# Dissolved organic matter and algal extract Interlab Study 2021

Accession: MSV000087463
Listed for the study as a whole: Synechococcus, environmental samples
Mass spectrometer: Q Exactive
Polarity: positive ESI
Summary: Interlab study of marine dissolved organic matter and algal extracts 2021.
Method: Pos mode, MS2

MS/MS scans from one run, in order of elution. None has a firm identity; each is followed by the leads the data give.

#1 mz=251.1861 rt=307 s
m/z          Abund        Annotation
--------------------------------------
57.0346      8            C3H5O+
59.0502      100          C3H7O+
117.0916     11           C6H13O2+
119.0862     9            C9H11+
191.0695     11
191.1064     8
192.1017     11
205.1222     8
220.0972     9
251.1833     25
Interpretation: Tentatively Tetrapropylene glycol, CC(O)COC(C)COC(C)COC(C)CO (C12H26O5, [M+H]+). (p = 0.51).
Ranked candidates for C12H26O5 [M+H]+: Tetrapropylene glycol, CC(O)COC(C)COC(C)COC(C)CO 51%; CC(O)COC(C)COCC(C)OCC(C)O 5%; not listed 44%

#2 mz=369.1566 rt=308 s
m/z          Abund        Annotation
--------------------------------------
173.0968     90           C12H13O+
189.0915     96           C12H13O2+
203.1073     88           C13H15O2+
217.0863     85           C13H13O3+
231.1006     85
305.1405     89           C17H21O5+
337.1410     96
338.1213     86
351.1498     99
352.1412     100
Interpretation: Ion formula probably C18H25O8+. This ion alone may not settle the call. (p = 0.74)

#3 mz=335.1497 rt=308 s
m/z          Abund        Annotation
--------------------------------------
171.1174     39           C13H15+
215.1069     49           C14H15O2+
229.0855     44           C14H13O3+
258.1127     48           C12H18O6+•
275.1335     40
289.1471     47
303.1354     100
317.1054     42
317.1438     57
318.1360     55
Interpretation: C18H23O6+; most likely C18H22O6 as [M+H]+. No structure assigned. (p = 0.87)

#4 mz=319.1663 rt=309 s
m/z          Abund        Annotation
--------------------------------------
157.1015     11           C12H13+
171.1176     12           C13H15+
185.0967     12           C13H13O+
259.1004     12
259.1429     14
273.1149     14           C16H17O4+
273.1455     11
287.1395     78           C16H19N2O3+
302.1411     14           C17H20NO4+
319.1655     100          C17H23N2O4+ (precursor)
Interpretation: C17H23N2O4+; most likely C17H22N2O4 as [M+H]+. No structure assigned. (p = 0.86)

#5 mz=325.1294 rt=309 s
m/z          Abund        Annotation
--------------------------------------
173.0962     88           C12H13O+
177.0914     89           C11H13O2+
201.0915     91           C13H13O2+
219.1013     94           C13H15O3+
247.0951     88
248.0927     100
261.1135     84           C15H17O4+
276.1237     92
294.0984     88
307.1224     92
Interpretation: C16H21O7+; most likely C16H20O7 as [M+H]+. No structure assigned. (p = 0.85)

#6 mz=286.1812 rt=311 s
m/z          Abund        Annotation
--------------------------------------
96.0816      3            C6H10N+
99.0926      3
122.0607     2            C7H8NO+
136.0763     3            C8H10NO+
164.0709     2            C9H10NO2+
226.1598     5            C16H20N+
227.1077     2            C15H15O2+
241.1231     2            C16H17O2+
254.1031     2
286.1808     100          C18H24NO2+ (precursor)
Interpretation: The ion is C18H24NO2+. This scan alone may not settle the call. (p = 0.95)

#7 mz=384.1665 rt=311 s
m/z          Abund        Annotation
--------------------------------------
59.0502      59           C3H7O+
159.0809     64           C11H11O+
173.0967     59           C12H13O+
201.0911     62           C13H13O2+
215.1078     59           C14H15O2+
261.1114     67
289.1079     64           C16H17O5+
349.1285     72           C18H21O7+
367.1427     59           C18H23O8+
384.1650     100          C18H26NO8+ (precursor)
Interpretation: Ion formula probably C18H26NO8+. (p = 0.78)

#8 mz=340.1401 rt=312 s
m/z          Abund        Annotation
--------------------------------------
74.0247      37           C2H4NO2+
80.0504      30           C5H6N+
95.0864      60           C7H11+
133.1017     28
175.1124     65           C12H15O+
202.1232     34           C13H16NO+
203.1073     64           C13H15O2+
207.1388     34           C13H19O2+
262.1432     32           C15H20NO3+
294.1707     100
Interpretation: The ion is C16H22NO7+. (p = 0.91)

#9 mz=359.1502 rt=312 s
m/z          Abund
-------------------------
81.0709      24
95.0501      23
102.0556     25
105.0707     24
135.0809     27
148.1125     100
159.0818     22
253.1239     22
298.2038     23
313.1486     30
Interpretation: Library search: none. No confident formula. Fragments with one fitting formula: 148.1125 C10H14N+, 105.0707 C8H9+, 102.0556 C4H8NO2+, 95.0501 C6H7O+, 81.0709 C6H9+.

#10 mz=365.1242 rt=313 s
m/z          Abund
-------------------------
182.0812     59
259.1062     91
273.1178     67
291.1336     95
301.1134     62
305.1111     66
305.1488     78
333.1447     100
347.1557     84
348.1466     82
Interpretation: Ion formula probably C18H21O8+.

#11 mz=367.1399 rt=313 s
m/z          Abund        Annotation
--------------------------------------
173.0966     50           C12H13O+
201.0914     59           C13H13O2+
203.1078     52           C13H15O2+
215.1067     54           C14H15O2+
243.1019     54           C15H15O3+
261.1111     56
303.1252     51           C17H19O5+
335.1215     68
349.1336     62
367.1446     100          C18H23O8+ (precursor)
Interpretation: C18H23O8+; most likely C18H22O8 as [M+H]+. No structure assigned. (p = 0.93)

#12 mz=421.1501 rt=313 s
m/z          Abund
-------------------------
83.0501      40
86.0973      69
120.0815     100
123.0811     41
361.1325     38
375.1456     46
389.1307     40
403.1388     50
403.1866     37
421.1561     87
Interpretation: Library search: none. No confident formula. Losses from the precursor: H2O to 403.1388, CH2O2 to 375.1456. Fragments with one fitting formula: 120.0815 C8H10N+, 86.0973 C5H12N+, 83.0501 C5H7O+.

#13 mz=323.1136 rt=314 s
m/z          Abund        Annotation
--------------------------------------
173.0971     49           C12H13O+
189.0914     54           C12H13O2+
217.0855     54           C13H13O3+
218.1186     48
263.1383     48
278.1401     57
290.1397     55
291.1352     100
305.1444     56
306.1346     53
Interpretation: Ion formula probably C16H19O7+. (p = 0.81)

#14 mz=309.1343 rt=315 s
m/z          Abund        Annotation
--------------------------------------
59.0503      53           C3H7O+
161.0966     67           C11H13O+
189.0908     55           C12H13O2+
203.1065     65           C13H15O2+
245.1162     57
263.1300     52           C15H19O4+
277.1194     100
278.1041     52
291.1274     61
292.1204     70
Interpretation: C16H21O6+; most likely C16H20O6 as [M+H]+. No structure assigned. (p = 0.98)

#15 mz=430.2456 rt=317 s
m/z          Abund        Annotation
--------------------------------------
81.0709      12           C6H9+
84.0816      10           C5H10N+ tetrahydropyridinium (piperidine type)
99.0446      9            C5H7O2+
102.0921     8            C5H12NO+
115.0397     16           C5H7O3+ (piece *C(=O)CCC(=O)OC)
123.1174     26           C9H15+
159.0658     25           C7H11O4+ (piece *CCOC(=O)CCC(=O)OC)
216.1237     100          C10H18NO4+
217.1260     8
395.1347     4
Interpretation: Likely COC(=O)CCC(=O)OCCN1C(C)(C)CC(OC(=O)CCC(=O)OC)CC1(C)C (C21H35NO8, [M+H]+). (p = 0.75).
Ranked candidates for C21H35NO8 [M+H]+: COC(=O)CCC(=O)OCCN1C(C)(C)CC(OC(=O)CCC(=O)OC)CC1(C)C 75%; not listed 25%

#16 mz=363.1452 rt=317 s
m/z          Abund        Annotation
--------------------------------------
211.1128     38           C15H15O+
243.1006     52
257.1167     44           C16H17O3+
285.1167     44
299.1303     46           C18H19O4+
303.1277     55
317.1414     66           C18H21O5+
331.1280     57
332.1157     38
345.1407     100
Interpretation: C19H23O7+; most likely C19H22O7 as [M+H]+. No structure assigned. (p = 0.77)

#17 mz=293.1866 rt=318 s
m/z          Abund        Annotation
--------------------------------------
86.0973      100          C5H12N+
120.0813     93           C8H10N+
146.1178     11           C7H16NO2+
173.0968     8            C12H13O+
180.1023     62           C10H14NO2+
248.1285     10           C14H18NO3+
262.1078     7
275.1010     11
276.1234     9
293.1869     14           C16H25N2O3+ (precursor)
Interpretation: [M+H]+ of C16H24N2O3; a weak lead is COC(=O)C(Cc1ccccc1)NC(=O)C(N)CC(C)C or something close to it. (p = 0.52).
Ranked candidates for C16H24N2O3 [M+H]+: COC(=O)C(Cc1ccccc1)NC(=O)C(N)CC(C)C 39%; not listed 61%

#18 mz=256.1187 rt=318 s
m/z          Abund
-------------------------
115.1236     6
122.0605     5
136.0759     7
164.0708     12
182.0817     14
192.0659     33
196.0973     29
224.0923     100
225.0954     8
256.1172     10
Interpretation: Likely calcium adduct ion: CaC9H23NO3Na+. (p = 0.58)

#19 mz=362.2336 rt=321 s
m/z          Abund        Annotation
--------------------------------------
107.0862     5            C8H11+
211.1123     4
229.0861     5
229.1213     4
243.1007     5
257.1169     6
317.1412     7
331.1287     7
345.1414     9
362.2346     100          C21H32NO4+ (precursor)
Interpretation: Ion formula probably C21H32NO4+. This scan alone may not settle the call. (p = 0.75)

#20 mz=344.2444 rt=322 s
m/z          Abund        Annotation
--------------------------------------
62.0612      6            C2H8NO+
81.0709      8            C6H9+
84.0816      4            C5H10N+
101.0240     6            C4H5O3+
102.0921     100          C5H12NO+
103.0954     4
123.1175     17           C9H15+
299.1294     4
300.2322     6
344.2455     23           C18H34NO5+ (precursor)
Interpretation: C18H34NO5+; most likely C18H33NO5 as [M+H]+. No structure assigned. (p = 0.81)

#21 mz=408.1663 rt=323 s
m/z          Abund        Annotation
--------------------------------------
83.0501      66           C5H7O+
135.0810     74           C9H11O+
199.1127     78           C14H15O+
215.1076     67           C14H15O2+
241.1232     78           C16H17O2+
243.1018     82           C15H15O3+
299.1292     71           C18H19O4+
331.1180     76           C18H19O6+
390.1525     83
391.1375     100
Interpretation: Ion formula probably C20H26NO8+. (p = 0.85)

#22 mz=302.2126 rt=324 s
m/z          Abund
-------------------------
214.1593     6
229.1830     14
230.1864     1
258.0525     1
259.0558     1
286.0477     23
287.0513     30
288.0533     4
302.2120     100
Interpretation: Ion formula probably C19H28NO2+. This scan alone may not settle the call.

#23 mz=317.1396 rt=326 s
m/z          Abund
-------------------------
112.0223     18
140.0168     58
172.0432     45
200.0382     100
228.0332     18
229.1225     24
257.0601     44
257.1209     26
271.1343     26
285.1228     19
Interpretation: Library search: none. No confident formula. Losses from the precursor: CH2O2 to 271.1343.

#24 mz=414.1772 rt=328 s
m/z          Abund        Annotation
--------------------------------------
83.0501      91           C5H7O+
86.0974      79           C5H12N+
99.0448      76           C5H7O2+
107.0862     94           C8H11+
109.0656     100          C7H9O+
111.0447     76           C6H7O2+
125.0603     80           C7H9O2+
201.0918     73           C13H13O2+
319.1195     78           C17H19O6+
379.1392     85           C19H23O8+
Interpretation: Ion formula probably C19H28NO9+. (p = 0.54).
Ranked candidates for C19H24O9 [M+NH4]+: CC(=O)OCC12C(C=C(C)C(=O)C1O)OC1C(O)C(OC(C)=O)C2(C)C12CO2 13%; not listed 87%

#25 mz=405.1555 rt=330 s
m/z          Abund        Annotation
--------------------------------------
93.0706      31           C7H9+
95.0501      30           C6H7O+
253.1235     32           C17H17O2+
309.1138     32           C19H17O4+
327.1263     39           C19H19O5+
345.1384     33
359.1506     40           C20H23O6+
373.1374     41
387.1492     47
405.1584     100          C21H25O8+ (precursor)
Interpretation: Ion formula probably C21H25O8+. (p = 0.84)

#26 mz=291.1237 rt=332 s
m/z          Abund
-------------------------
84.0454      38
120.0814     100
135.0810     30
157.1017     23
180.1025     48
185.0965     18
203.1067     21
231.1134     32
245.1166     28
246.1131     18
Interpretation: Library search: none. No confident formula. Fragments with one fitting formula: 157.1017 C12H13+, 120.0814 C8H10N+, 84.0454 C4H6NO+.

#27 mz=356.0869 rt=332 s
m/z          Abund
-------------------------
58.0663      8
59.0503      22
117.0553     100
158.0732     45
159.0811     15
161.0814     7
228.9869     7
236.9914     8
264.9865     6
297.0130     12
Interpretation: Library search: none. Tentative formulas, best first: C10H19N3O9P+ (score 0.12, explains 89%). Losses from the precursor: C3H9N to 297.0130. Fragments with one fitting formula: 117.0553 C5H9O3+, 59.0503 C3H7O+, 58.0663 C3H8N+.

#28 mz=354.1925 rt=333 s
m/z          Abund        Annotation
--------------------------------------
59.0503      45           C3H7O+
80.0505      21           C5H6N+
88.0403      47           C3H6NO2+
95.0864      44           C7H11+
202.1227     24           C13H16NO+
203.1074     23           C13H15O2+
294.1706     73           C16H24NO4+
322.1300     23
336.1449     22
354.1926     100          C18H28NO6+ (precursor)
Interpretation: C18H28NO6+; most likely C18H27NO6 as [M+H]+. No structure assigned. (p = 0.85)

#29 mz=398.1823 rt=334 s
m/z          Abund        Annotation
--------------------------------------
81.0710      63           C6H9+
109.0655     100          C7H9O+
119.0863     56           C9H11+
141.0913     65           C8H13O2+
159.0808     56           C11H11O+
163.0759     54           C10H11O2+
215.1072     57           C14H15O2+
217.0864     61           C13H13O3+
363.1449     68           C19H23O7+
381.1563     66           C19H25O8+
Interpretation: Ion formula probably C19H28NO8+. (p = 0.57).
Ranked candidates for C19H24O8 [M+NH4]+: CC(=O)OCC12C(C=C(C)C(=O)C1O)OC1C(O)C(C(C)=O)C2(C)C12CO2 13%; 8-Oxodiacetoxyscirpenol, CC(=O)OCC12CC(=O)C(C)=CC1OC1C(O)C(OC(C)=O)C2(C)C12CO2 10%; 3,15-Diacetyldeoxynivalenol, CC(=O)OCC12C(C=C(C)C(=O)C1O)OC1C(OC(C)=O)CC2(C)C12CO2 8%; CC(=O)CC12C(C=C(C)C(=O)C1O)OC1C(OC(C)=O)C(O)C2(C)C12CO2 7%; not listed 62%

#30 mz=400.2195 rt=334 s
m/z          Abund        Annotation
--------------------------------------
59.0503      23           C3H7O+
117.0553     100          C5H9O3+
118.0588     4
161.0816     9            C7H13O4+
215.1673     6
Interpretation: Tentatively COC(=O)COCCOCCOCCOCCOCCOCC(=O)OC (C16H30O10, [M+NH4]+). (p = 0.57).
Ranked candidates for C16H30O10 [M+NH4]+: COC(=O)COCCOCCOCCOCCOCCOCC(=O)OC 57%; not listed 43%
